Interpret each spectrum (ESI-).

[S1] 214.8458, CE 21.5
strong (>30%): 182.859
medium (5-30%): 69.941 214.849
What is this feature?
Likely inorganic or metal-containing ion. This scan alone may not settle the call. (p = 0.78) The spectrum may be mixed. RT = 31.0 min

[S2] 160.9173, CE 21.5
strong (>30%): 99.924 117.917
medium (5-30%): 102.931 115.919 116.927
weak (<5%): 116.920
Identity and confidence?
Likely inorganic or metal-containing ion. (p = 0.80) The spectrum may be mixed. RT = 31.0 min

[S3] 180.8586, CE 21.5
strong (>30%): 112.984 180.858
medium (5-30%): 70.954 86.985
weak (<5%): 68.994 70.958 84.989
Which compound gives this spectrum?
Likely inorganic or metal-containing ion. (p = 0.80) The spectrum may be mixed. RT = 31.0 min

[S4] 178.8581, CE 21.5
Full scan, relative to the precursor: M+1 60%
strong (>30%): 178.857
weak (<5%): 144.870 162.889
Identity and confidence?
Likely inorganic or metal-containing ion. This scan alone may not settle the call. (p = 0.78). RT = 31.0 min

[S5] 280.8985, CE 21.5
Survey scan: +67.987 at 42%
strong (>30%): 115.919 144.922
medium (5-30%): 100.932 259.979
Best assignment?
Likely inorganic or metal-containing ion. (p = 0.80). RT = 31.0 min

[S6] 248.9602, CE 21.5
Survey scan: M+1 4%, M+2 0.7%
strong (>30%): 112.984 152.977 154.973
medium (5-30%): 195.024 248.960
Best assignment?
Likely inorganic or metal-containing ion. (p = 0.80). RT = 31.0 min

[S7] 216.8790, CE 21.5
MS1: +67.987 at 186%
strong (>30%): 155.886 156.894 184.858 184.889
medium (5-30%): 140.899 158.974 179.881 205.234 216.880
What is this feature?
Likely inorganic or metal-containing ion. (p = 0.80). RT = 31.0 min

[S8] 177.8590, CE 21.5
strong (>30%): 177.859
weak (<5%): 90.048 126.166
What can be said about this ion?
Likely inorganic or metal-containing ion. This scan alone may not settle the call. (p = 0.78). RT = 31.0 min

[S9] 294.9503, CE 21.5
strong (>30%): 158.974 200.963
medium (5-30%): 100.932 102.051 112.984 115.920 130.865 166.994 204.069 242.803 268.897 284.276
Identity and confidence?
Likely inorganic or metal-containing ion. (p = 0.80). RT = 31.0 min

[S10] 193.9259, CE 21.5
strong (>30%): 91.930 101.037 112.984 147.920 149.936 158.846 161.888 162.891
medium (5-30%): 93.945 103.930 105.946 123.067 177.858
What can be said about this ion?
Likely inorganic or metal-containing ion. (p = 0.80) The spectrum may be mixed. RT = 31.0 min

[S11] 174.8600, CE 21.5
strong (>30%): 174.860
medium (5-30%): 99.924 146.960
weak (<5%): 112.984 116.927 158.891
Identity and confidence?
Likely inorganic or metal-containing ion. (p = 0.80). RT = 31.0 min

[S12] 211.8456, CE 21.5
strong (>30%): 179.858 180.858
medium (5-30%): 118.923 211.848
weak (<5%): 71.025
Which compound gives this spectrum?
Likely inorganic or metal-containing ion. (p = 0.80) The spectrum may be mixed. RT = 31.0 min

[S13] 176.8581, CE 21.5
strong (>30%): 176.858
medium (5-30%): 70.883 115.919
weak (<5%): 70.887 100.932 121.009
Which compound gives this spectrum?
Likely inorganic or metal-containing ion. (p = 0.80) The spectrum may be mixed. RT = 31.0 min

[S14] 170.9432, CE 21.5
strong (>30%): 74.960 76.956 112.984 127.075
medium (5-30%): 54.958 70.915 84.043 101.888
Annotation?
Likely inorganic or metal-containing ion. (p = 0.80) The spectrum may be mixed. RT = 31.0 min

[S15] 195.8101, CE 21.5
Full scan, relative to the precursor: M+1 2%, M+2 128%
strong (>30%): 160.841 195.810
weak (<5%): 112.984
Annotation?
Likely inorganic or metal-containing ion. (p = 0.80). RT = 31.1 min

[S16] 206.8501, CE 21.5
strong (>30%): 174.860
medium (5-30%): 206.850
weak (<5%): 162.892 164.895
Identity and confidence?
Likely inorganic or metal-containing ion. (p = 0.80). RT = 31.1 min

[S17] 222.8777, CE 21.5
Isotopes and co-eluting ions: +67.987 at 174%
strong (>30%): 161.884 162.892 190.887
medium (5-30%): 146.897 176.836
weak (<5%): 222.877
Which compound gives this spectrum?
Likely inorganic or metal-containing ion. (p = 0.80). RT = 31.1 min

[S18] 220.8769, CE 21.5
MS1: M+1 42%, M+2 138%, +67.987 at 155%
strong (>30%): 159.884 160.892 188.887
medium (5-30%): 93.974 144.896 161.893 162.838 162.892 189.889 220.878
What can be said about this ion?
Likely inorganic or metal-containing ion. (p = 0.80). RT = 31.1 min

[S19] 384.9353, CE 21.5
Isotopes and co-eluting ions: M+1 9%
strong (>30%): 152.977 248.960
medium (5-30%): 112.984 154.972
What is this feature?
Likely inorganic or metal-containing ion. (p = 0.80). RT = 31.1 min

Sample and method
Organism: Solanum lycopersicum
Acquired on: Thermo Q Exactive Plus Orbitrap
Run details: strain: Moneymaker; method: C30 reversed phase, negative mode; treatment: control (no waterlogging); material: roots; extract: isopropanol/chloroform/methanol lipid extraction; chromatography: Reversed phase; Thermo Accucore C30 (150 x 2.1mm,2.6um)
Project: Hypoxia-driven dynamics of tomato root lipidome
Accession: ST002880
